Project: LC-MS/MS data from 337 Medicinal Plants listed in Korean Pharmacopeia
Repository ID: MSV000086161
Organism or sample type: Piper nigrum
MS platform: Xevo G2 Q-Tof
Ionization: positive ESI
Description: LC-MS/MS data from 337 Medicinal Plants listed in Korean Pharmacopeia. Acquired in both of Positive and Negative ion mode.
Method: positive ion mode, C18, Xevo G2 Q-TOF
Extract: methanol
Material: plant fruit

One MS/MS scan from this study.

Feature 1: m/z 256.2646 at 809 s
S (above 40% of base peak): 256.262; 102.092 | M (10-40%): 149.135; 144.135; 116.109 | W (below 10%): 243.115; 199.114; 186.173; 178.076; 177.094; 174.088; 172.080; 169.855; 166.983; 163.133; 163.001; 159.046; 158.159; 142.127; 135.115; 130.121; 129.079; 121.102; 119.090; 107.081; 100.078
No confident formula. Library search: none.
